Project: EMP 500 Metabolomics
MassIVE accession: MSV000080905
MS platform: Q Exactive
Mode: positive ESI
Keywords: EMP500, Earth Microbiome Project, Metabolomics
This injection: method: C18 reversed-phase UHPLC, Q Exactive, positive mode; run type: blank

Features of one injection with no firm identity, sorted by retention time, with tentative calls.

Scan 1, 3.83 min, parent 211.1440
69.082:2
70.065:25 (C4H8N+)
80.948:21
83.049:2
84.960:16
86.096:58 (C5H12N+)
87.044:18 (C4H7O2+)
88.953:2
89.060:11
93.039:2
98.060:15 (C5H8NO+)
105.034:3 (C7H5O+)
107.070:4
138.128:4 (C9H16N+)
139.039:5
149.060:3
163.995:2
165.006:2
183.149:13 (C10H19N2O+)
194.081:3
200.917:2
201.007:3
211.144:100 (C11H19N2O2+ (precursor))
ID: [M+H]+ of C11H18N2O2; a weak lead is Cyclo(proline-leucine), CC(C)CC1NC(=O)C2CCCN2C1=O or something close to it. Class: Carboxylic acids and derivatives. Confidence 0.52.
Chance of each structure for C11H18N2O2 [M+H]+: Cyclo(proline-leucine), CC(C)CC1NC(=O)C2CCCN2C1=O 0.25; other 0.75

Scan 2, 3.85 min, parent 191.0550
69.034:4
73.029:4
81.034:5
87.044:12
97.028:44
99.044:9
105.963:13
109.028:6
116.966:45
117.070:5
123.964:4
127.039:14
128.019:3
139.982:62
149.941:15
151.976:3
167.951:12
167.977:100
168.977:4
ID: Ion formula probably C7H11O6+. This spectrum alone may not be enough to confirm it. Much of the strong signal is not assigned to this ion.

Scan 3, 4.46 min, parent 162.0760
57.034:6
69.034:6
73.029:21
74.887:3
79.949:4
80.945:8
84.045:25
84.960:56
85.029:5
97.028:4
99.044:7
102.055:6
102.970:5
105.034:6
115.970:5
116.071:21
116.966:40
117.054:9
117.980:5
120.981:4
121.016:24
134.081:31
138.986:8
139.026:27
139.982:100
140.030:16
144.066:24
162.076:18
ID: Ion formula probably C6H12NO4+. This ion alone may not settle the call. Much of the strong signal is not assigned to this ion.

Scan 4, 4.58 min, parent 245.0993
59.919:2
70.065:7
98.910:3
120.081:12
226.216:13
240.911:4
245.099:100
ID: Low-mass fragments fit 120.081 C8H10N+, 70.065 C4H8N+. Possible markers: 120.081 (phenylalanine immonium), 70.065 (proline immonium).

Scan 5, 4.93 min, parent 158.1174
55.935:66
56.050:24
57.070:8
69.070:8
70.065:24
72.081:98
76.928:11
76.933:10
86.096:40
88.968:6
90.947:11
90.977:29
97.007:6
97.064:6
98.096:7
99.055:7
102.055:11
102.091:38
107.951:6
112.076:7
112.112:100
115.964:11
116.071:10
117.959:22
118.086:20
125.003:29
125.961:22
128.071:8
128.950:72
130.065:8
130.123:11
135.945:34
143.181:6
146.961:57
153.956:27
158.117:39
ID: Ion C8H16NO2+, likely [M+H]+ of C8H15NO2; structure open.

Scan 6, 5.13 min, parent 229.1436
57.070:29 (C4H9+)
70.066:5
82.945:4
86.097:9
99.008:100 (C4H3O3+)
116.071:14
117.018:27 (C4H5O4+)
118.967:3
121.973:4
128.934:4
148.087:8
158.946:3
163.966:5
173.082:4 (C8H13O4+)
189.114:5
ID: Ion C12H21O4+, likely [M+H]+ of C12H20O4; structure open. A better scan would help confirm this. Confidence 0.91.
Chance of each structure for C12H20O4 [M+H]+: bis(2-methylpropyl) (E)-but-2-enedioate, CC(C)COC(=O)C=CC(=O)OCC(C)C 0.07; Dibutyl maleate, CCCCOC(=O)C=CC(=O)OCCCC 0.05; other 0.88

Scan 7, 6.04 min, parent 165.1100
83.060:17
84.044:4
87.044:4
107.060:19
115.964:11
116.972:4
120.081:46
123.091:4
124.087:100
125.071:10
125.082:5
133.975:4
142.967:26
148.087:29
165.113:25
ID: Low-mass fragments fit 83.060 C4H7N2+.

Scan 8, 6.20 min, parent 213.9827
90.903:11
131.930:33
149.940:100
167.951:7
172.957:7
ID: Reads as inorganic or metal-containing ion. Confidence 0.80.
